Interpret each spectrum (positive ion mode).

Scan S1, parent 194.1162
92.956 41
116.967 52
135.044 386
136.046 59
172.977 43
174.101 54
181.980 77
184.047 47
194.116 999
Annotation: Ion formula C11H16NO2+; adduct and structure open. This scan alone may not settle the call. It comes off at 10.3 min.

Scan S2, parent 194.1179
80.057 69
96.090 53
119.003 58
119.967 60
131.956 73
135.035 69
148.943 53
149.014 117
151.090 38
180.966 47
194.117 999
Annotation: Best ion formula, uncertain: C11H16NO2+. This scan alone may not settle the call. It comes off at 10.2 min.

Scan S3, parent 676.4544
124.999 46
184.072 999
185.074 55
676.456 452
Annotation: Likely formula C35H66NO9P ([M+H]+, ion C35H67NO9P+). Likely class: Glycerophospholipids. Estimated probability 0.79. It comes off at 9.8 min.
Peak formulas, by exact mass: 124.999: C2H6O4P+; 184.072: C5H15NO4P+; 676.456: C35H67NO9P+ (precursor)

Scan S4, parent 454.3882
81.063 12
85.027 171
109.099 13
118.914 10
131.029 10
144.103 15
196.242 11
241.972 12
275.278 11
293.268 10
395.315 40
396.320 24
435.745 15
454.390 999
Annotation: Precursor loses C3H9N to 395.315. Candidate ion formulas, none certain: C27H52NO4+ 0.61. Top candidate: [M+H]+ of C27H51NO4. Assuming C27H52NO4+: peaks explained: 395.315 C24H43O4+, 85.027 C4H5O2+. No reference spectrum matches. It comes off at 9.7 min.

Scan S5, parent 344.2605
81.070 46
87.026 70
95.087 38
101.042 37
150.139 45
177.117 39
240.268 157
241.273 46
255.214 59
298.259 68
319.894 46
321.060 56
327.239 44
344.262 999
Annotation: Best ion formula, uncertain: C19H38NO2S+. This scan alone may not settle the call. It comes off at 9.6 min.

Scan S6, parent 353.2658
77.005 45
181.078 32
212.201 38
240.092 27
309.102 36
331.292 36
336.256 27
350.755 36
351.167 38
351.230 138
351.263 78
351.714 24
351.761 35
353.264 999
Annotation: Ion formula C19H38NaO4+; adduct and structure open. This ion alone may not settle the call. It comes off at 10.2 min.

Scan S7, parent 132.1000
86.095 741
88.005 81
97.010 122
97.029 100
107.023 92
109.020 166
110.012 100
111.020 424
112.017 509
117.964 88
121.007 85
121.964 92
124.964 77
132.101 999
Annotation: Precursor loses CH2O2 to 86.095. Formula: undetermined. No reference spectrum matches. It comes off at 10.1 min.

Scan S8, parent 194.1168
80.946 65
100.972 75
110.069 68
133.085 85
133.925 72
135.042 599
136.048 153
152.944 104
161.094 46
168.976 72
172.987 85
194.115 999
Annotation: Best ion formula, uncertain: C11H16NO2+. It comes off at 9.7 min.

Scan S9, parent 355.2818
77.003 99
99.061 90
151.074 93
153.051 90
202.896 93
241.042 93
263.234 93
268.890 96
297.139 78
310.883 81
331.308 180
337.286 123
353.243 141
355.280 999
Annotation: Ion formula C21H39O4+; adduct and structure open. This scan alone may not settle the call. It comes off at 9.9 min.

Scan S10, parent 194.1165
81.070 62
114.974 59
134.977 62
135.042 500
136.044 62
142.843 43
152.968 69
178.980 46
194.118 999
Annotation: Precursor loses C3H9N to 135.042. Candidate ion formulas, none certain: C11H16NO2+ 0.40. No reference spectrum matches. It comes off at 9.7 min.

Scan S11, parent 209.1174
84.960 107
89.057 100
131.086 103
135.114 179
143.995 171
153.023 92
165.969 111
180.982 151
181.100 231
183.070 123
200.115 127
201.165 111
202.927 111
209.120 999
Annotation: Formula: undetermined. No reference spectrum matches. It comes off at 9.9 min.

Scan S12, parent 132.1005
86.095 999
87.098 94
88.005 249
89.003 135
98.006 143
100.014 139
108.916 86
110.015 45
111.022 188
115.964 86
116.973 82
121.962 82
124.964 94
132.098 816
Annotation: Precursor loses CH2O2 to 86.095. Candidate ion formulas, none certain: C6H14NO2+ 0.10. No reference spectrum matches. It comes off at 10.1 min.

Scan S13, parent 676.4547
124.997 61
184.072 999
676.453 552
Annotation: Likely formula C35H66NO9P ([M+H]+, ion C35H67NO9P+). Likely class: Glycerophospholipids. Estimated probability 0.80. It comes off at 9.8 min.
Peak formulas, by exact mass: 184.072: C5H15NO4P+; 676.453: C35H67NO9P+ (precursor)

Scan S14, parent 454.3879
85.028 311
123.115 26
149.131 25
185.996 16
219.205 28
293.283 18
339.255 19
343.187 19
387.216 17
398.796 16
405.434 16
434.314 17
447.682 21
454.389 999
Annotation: Best ion formula, uncertain: C27H52NO4+. Estimated probability 0.87. It comes off at 9.7 min.
Peak formulas, by exact mass: 85.028: C4H5O2+; 123.115: C9H15+; 149.131: C11H17+; 293.283: C20H37O+; 454.389: C27H52NO4+ (precursor)

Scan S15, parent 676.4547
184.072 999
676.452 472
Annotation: Likely formula C35H66NO9P ([M+H]+, ion C35H67NO9P+). Likely class: Glycerophospholipids. Estimated probability 0.82. It comes off at 9.9 min.
Peak formulas, by exact mass: 184.072: C5H15NO4P+; 676.452: C35H67NO9P+ (precursor)

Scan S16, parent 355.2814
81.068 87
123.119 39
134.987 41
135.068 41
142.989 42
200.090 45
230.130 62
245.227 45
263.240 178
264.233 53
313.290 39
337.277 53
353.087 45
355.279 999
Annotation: Ion formula C21H39O4+; adduct and structure open. This scan alone may not settle the call. It comes off at 9.9 min.

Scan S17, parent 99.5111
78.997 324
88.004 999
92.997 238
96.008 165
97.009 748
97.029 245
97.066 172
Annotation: Formula: undetermined. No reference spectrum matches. It comes off at 10.1 min.

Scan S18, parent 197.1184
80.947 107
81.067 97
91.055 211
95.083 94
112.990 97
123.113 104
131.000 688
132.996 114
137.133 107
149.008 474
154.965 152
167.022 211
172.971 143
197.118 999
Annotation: Formula: undetermined. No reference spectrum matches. It comes off at 9.9 min.

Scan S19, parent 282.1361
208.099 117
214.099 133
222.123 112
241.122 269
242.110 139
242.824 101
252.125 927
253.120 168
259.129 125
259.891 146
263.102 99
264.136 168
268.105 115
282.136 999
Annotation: Precursor loses CH2O to 252.125. Candidate ion formulas, none certain: C14H21ClN3O+ 0.12. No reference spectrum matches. It comes off at 10.2 min.

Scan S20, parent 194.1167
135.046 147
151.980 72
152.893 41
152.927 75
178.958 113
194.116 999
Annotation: Best ion formula, uncertain: C11H16NO2+. It comes off at 9.4 min.

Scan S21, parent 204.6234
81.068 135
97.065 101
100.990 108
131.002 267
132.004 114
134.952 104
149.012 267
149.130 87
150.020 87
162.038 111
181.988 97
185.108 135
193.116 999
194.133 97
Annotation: Formula: undetermined. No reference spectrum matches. It comes off at 9.6 min.

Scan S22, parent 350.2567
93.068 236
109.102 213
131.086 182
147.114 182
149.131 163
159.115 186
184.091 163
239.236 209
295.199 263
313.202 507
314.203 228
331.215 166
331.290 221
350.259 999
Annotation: Formula: undetermined. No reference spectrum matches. It comes off at 10.3 min.

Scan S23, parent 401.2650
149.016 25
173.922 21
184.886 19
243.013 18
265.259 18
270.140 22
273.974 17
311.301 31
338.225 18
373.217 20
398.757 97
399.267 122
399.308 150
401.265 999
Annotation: Best ion formula, uncertain: C23H38NaO4+. This ion alone may not settle the call. It comes off at 9.8 min.

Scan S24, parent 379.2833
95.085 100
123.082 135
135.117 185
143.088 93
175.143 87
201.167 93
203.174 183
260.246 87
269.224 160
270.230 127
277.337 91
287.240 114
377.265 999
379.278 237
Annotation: Best ion formula, uncertain: C23H39O4+. Some main peaks are unassigned, so the spectrum may be mixed. It comes off at 9.8 min.

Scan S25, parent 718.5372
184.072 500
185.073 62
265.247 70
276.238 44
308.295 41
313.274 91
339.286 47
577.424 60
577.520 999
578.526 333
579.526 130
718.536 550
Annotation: Ion formula C39H77NO8P+; adduct and structure open. This scan alone may not settle the call. It comes off at 9.5 min.

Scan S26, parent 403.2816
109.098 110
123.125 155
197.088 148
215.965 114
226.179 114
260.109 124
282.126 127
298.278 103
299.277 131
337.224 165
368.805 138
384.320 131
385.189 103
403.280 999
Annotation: Best ion formula, uncertain: C23H40NaO4+. This ion alone may not settle the call. Some main peaks are unassigned, so the spectrum may be mixed. It comes off at 10.2 min.

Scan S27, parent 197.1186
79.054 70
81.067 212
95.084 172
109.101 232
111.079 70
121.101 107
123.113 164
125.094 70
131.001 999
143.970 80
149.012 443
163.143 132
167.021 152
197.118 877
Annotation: Formula: undetermined. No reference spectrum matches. It comes off at 9.9 min.

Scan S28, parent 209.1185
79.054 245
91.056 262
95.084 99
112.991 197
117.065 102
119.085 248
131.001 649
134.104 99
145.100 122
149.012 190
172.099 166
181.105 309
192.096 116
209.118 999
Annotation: Formula: undetermined. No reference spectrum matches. It comes off at 9.8 min.

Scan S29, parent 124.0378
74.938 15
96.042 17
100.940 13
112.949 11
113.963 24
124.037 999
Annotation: Best ion formula, uncertain: C6H6NO2+. This scan alone may not settle the call. It comes off at 9.9 min.

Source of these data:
Organism or sample type: Mus musculus
MS platform: maXis
Project: CalTech murine model autism study
